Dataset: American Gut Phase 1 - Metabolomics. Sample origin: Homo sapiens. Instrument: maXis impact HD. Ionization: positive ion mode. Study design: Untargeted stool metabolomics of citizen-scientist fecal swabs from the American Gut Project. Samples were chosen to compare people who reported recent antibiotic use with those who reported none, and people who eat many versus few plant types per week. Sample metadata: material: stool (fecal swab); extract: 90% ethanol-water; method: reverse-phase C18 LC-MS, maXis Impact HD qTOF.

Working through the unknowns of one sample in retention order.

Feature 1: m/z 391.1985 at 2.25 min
{84.081,"6" "C5H10N+"|129.103,"11" "C6H13N2O+"|147.112,"7" "C6H15N2O2+"|175.087,"10" "C10H11N2O+"|203.082,"10" "C11H11N2O2+"|230.138,"6"|245.092,"13" "C13H13N2O3+"|355.186,"6"|357.202,"8"|391.198,"100" "precursor"}
Assignment: Likely formula C19H26N4O5 ([M+H]+, ion C19H27N4O5+).
Structure candidates for C19H26N4O5 [M+H]+, most likely first: 15% NCCCCC(NC(=O)CC1NC(=O)C(Cc2ccccc2)NC1=O)C(=O)O (in silico); 85% other

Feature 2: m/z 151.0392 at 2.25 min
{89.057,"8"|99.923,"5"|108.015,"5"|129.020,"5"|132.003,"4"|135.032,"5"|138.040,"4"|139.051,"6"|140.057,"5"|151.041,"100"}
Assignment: Ion formula probably C8H7O3+. This scan alone may not settle the call.

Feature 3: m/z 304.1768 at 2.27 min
{98.064,"6"|130.064,"6" "C9H8N+"|172.111,"6"|175.089,"4"|200.107,"9" "C13H14NO+"|217.134,"10" "C13H17N2O+"|245.129,"56" "C14H17N2O2+"|246.132,"8"|287.148,"6"|304.177,"100" "precursor"}
Assignment: [M+H]+ of C15H21N5O2; a weak lead is N=C(N)NCCCC1NC(=O)C(Cc2ccccc2)NC1=O or something close to it. This scan alone may not settle the call.
Structure candidates for C15H21N5O2 [M+H]+, most likely first: 65% N=C(N)NCCCC1NC(=O)C(Cc2ccccc2)NC1=O; 35% other

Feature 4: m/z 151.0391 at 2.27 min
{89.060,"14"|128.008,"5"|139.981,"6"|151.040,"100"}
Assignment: Ion formula probably C8H7O3+.

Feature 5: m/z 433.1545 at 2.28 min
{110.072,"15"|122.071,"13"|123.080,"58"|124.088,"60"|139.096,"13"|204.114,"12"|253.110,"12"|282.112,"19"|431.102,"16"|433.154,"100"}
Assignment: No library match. Tentative formulas, best first: C20H25N4O5S+, score 0.09. Small ions: 124.088 C6H10N3+, 122.071 C6H8N3+, 110.072 C5H8N3+. Commonly read as 110.072 (histidine immonium), though other structures fit.

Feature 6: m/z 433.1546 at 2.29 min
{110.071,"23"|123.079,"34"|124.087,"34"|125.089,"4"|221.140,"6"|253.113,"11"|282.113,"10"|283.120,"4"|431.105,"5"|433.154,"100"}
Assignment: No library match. Formula: undetermined. Small ions: 124.087 C6H10N3+, 110.071 C5H8N3+. Commonly read as 110.071 (histidine immonium), though other structures fit.

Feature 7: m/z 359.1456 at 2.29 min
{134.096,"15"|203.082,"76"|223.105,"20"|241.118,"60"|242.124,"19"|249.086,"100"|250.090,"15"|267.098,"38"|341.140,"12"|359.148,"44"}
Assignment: Ion formula probably C15H23N2O8+. This scan alone may not settle the call.

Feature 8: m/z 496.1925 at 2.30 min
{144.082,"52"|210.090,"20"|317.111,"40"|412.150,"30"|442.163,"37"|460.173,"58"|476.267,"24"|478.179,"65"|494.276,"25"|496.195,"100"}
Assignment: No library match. Formula: undetermined. Precursor loses 2 H2O to 460.173. Small ions: 144.082 C10H10N+.

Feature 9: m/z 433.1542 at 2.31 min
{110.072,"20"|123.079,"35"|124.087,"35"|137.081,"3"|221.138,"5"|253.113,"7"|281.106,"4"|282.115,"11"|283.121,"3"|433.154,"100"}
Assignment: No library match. Tentative formulas, best first: C20H25N4O5S+, score 0.55. The first would be C20H24N4O5S as [M+H]+. Under C20H25N4O5S+: peaks explained: 253.113 C11H17N4OS+, 137.081 C5H13O4+, 124.087 C6H10N3+, 110.072 C5H8N3+.

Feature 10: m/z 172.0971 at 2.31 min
{97.006,"8"|103.971,"10"|116.072,"58"|126.091,"95" "C7H12NO+"|140.953,"8"|144.089,"9"|146.013,"7"|160.001,"10"|161.050,"8"|172.097,"100" "precursor"}
Assignment: Likely formula C8H13NO3 ([M+H]+, ion C8H14NO3+). Class: Carboxylic acids and derivatives. This scan alone may not settle the call.

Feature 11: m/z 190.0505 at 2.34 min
{116.049,"6" "C8H6N+"|144.046,"13" "C9H6NO+"|152.048,"2"|155.097,"2"|162.055,"50" "C9H8NO2+"|163.060,"6"|167.983,"3"|172.037,"4"|177.114,"2"|190.050,"100" "precursor"}
Assignment: Likely formula C10H7NO3 ([M+H]+, ion C10H8NO3+). This scan alone may not settle the call.
Structure candidates for C10H7NO3 [M+H]+, most likely first: 25% Kynurenic acid, O=C(O)c1cc(=O)c2ccccc2[nH]1; 7% 8-hydroxy-2-quinolinecarboxylic acid, O=C(O)c1ccc2cccc(O)c2n1; 68% other

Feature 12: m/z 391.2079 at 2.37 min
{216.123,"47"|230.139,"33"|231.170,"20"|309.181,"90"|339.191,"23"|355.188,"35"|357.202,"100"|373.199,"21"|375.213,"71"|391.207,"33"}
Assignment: Likely formula C17H30N2O8 ([M+H]+, ion C17H31N2O8+).

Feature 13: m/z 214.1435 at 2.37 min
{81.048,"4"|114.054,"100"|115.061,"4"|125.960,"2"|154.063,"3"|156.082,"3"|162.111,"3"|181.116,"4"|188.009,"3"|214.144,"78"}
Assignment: Ion formula C11H20NO3+; adduct and structure open. This scan alone may not settle the call.

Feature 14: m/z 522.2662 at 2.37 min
{212.128,"43" "C11H18NO3+"|230.138,"54"|248.149,"31" "C11H22NO5+"|277.192,"39" "C16H25N2O2+"|438.223,"100"|468.230,"33"|469.240,"20" "C19H37N2O11+"|486.246,"24" "C22H36N3O9+"|504.252,"54"|522.264,"58" "precursor"}
Assignment: Ion formula probably C22H40N3O11+.

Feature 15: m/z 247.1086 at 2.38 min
{129.066,"18" "C5H9N2O2+"|130.065,"21" "C9H8N+"|132.083,"13"|156.081,"100" "C11H10N+"|157.083,"29"|170.060,"19" "C11H8NO+"|174.090,"50"|229.098,"15" "C13H13N2O2+"|230.083,"58" "C13H12NO3+"|247.107,"65" "precursor"}
Assignment: Likely formula C13H14N2O3 ([M+H]+, ion C13H15N2O3+).
Structure candidates for C13H14N2O3 [M+H]+, most likely first: 43% O=C(O)C1Cc2c([nH]c3ccccc23)C(CO)N1; 4% 2-amino-5-(1H-indol-3-yl)-4-oxopentanoic acid, NC(CC(=O)Cc1c[nH]c2ccccc12)C(=O)O; 53% other

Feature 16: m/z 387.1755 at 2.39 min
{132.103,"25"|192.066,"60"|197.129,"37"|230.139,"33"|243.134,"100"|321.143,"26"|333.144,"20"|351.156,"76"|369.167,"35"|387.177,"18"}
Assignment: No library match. Tentative formulas, best first: C17H27N2O8+, score 0.53. The first would be C17H26N2O8 as [M+H]+. Under C17H27N2O8+: peaks explained: 369.167 C17H25N2O7+, 351.156 C17H23N2O6+, 333.144 C17H21N2O5+, 243.134 C11H19N2O4+, 230.139 C11H20NO4+, 197.129 C10H17N2O2+, 192.066 C10H10NO3+, 132.103 C6H14NO2+. Precursor loses 2 H2O to 351.156, 3 H2O to 333.144.

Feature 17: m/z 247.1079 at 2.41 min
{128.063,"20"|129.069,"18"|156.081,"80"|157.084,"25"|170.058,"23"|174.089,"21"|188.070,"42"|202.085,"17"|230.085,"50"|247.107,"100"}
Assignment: Ion formula C13H15N2O3+; adduct and structure open.

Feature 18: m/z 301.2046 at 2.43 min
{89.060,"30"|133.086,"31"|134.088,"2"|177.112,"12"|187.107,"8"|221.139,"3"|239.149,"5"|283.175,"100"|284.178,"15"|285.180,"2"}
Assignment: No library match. Formula: undetermined. Small ions: 89.060 C4H9O2+. Commonly read as 89.060 (polyethylene glycol unit), though other structures fit.

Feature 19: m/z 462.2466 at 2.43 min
{188.093,"76" "C8H14NO4+"|212.128,"34" "C11H18NO3+"|235.145,"38" "C13H19N2O2+"|263.140,"41"|283.165,"67"|311.159,"47"|378.204,"100" "C19H28N3O5+"|408.215,"36" "C20H30N3O6+"|426.225,"43" "C20H32N3O7+"|444.233,"34"}
Assignment: Likely formula C20H35N3O9 ([M+H]+, ion C20H36N3O9+).
Structure candidates for C20H35N3O9 [M+H]+, most likely first: 11% CC(C)CC(NC(=O)C(C)NCC(=O)C(O)C(O)C(O)CO)C(=O)N1CCCC1C(=O)O (in silico); 4% CCC(C)C(NC(=O)C(C)NCC(=O)C(O)C(O)C(O)CO)C(=O)N1CCCC1C(=O)O (in silico); 85% other

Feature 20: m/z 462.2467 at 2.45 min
{116.070,"27" "C5H10NO2+"|188.093,"75" "C8H14NO4+"|235.143,"30"|283.165,"45" "C14H23N2O4+"|301.182,"33"|378.202,"100" "C19H28N3O5+"|379.206,"49"|408.212,"32"|444.232,"32"|462.245,"44" "precursor"}
Assignment: Likely formula C20H35N3O9 ([M+H]+, ion C20H36N3O9+).
Structure candidates for C20H35N3O9 [M+H]+, most likely first: 11% CC(C)CC(NC(=O)C(C)NCC(=O)C(O)C(O)C(O)CO)C(=O)N1CCCC1C(=O)O (in silico); 4% CCC(C)C(NC(=O)C(C)NCC(=O)C(O)C(O)C(O)CO)C(=O)N1CCCC1C(=O)O (in silico); 85% other

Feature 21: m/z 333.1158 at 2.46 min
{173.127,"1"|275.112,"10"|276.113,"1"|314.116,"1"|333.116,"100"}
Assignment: Ion formula probably C12H22NaO9+.

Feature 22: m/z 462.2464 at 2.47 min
{188.091,"42" "C8H14NO4+"|235.144,"30" "C13H19N2O2+"|263.139,"27"|283.166,"51" "C14H23N2O4+"|311.160,"21" "C15H23N2O5+"|378.202,"100" "C19H28N3O5+"|408.211,"34"|426.224,"24" "C20H32N3O7+"|444.235,"28" "C20H34N3O8+"|462.244,"41" "precursor"}
Assignment: Likely formula C20H35N3O9 ([M+H]+, ion C20H36N3O9+).
Structure candidates for C20H35N3O9 [M+H]+, most likely first: 11% CC(C)CC(NC(=O)C(C)NCC(=O)C(O)C(O)C(O)CO)C(=O)N1CCCC1C(=O)O (in silico); 4% CCC(C)C(NC(=O)C(C)NCC(=O)C(O)C(O)C(O)CO)C(=O)N1CCCC1C(=O)O (in silico); 85% other

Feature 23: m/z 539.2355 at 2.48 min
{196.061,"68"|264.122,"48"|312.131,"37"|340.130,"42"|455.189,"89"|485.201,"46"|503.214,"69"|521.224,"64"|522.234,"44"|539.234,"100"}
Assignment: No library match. Formula: undetermined. Precursor loses 2 H2O to 503.214.

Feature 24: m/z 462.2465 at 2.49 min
{188.093,"35" "C8H14NO4+"|235.146,"27"|263.140,"24"|283.165,"32" "C14H23N2O4+"|293.152,"17"|378.201,"100"|379.206,"21"|408.213,"22" "C20H30N3O6+"|444.233,"19"|462.243,"34" "precursor"}
Assignment: Likely formula C20H35N3O9 ([M+H]+, ion C20H36N3O9+).
Structure candidates for C20H35N3O9 [M+H]+, most likely first: 11% CC(C)CC(NC(=O)C(C)NCC(=O)C(O)C(O)C(O)CO)C(=O)N1CCCC1C(=O)O (in silico); 4% CCC(C)C(NC(=O)C(C)NCC(=O)C(O)C(O)C(O)CO)C(=O)N1CCCC1C(=O)O (in silico); 85% other

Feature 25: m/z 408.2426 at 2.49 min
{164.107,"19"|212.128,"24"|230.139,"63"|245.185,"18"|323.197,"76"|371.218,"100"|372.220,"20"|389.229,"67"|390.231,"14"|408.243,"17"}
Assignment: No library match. Formula: undetermined. Small ions: 164.107 C10H14NO+.

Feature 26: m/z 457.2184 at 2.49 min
{136.076,"44" "C8H10NO+"|280.115,"42"|295.164,"33"|373.176,"100" "C20H25N2O5+"|374.177,"27"|403.186,"31" "C21H27N2O6+"|421.200,"86"|422.206,"22" "C21H30N2O7+•"|439.210,"66"|457.218,"38" "precursor"}
Assignment: Likely formula C21H32N2O9 ([M+H]+, ion C21H33N2O9+). Class: Carboxylic acids and derivatives.

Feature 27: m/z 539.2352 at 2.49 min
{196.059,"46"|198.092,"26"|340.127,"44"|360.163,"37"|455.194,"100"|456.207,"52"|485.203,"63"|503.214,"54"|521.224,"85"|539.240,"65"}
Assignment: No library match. Formula: undetermined. Precursor loses 2 H2O to 503.214.

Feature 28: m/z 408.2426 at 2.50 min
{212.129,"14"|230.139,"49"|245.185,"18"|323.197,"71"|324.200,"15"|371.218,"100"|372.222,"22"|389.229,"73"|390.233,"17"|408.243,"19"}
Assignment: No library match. Formula: undetermined.

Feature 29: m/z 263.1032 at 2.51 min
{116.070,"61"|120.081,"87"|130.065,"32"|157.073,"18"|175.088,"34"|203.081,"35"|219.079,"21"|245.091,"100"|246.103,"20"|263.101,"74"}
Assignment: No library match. Formula: undetermined. Small ions: 130.065 C9H8N+, 120.081 C8H10N+. Commonly read as 130.065 (indole methylene), 120.081 (phenylalanine immonium), though other structures fit.

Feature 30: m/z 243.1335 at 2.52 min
{86.097,"34" "C5H12N+"|124.095,"7"|197.128,"74" "C10H17N2O2+"|198.134,"18"|203.066,"7"|206.091,"6"|225.023,"6"|225.124,"100" "C11H17N2O3+"|226.126,"17"|243.132,"43" "precursor"}
Assignment: Likely formula C11H18N2O4 ([M+H]+, ion C11H19N2O4+).
Structure candidates for C11H18N2O4 [M+H]+, most likely first: 11% Pyroglutamylleucine, CC(C)CC(NC(=O)C1CCC(=O)N1)C(=O)O; 5% CCC(C)C1NC(=O)CNC(=O)C(C)OC1=O (in silico); 4% PyroglutamylIsoleucine, CCC(C)C(NC(=O)C1CCC(=O)N1)C(=O)O; 80% other
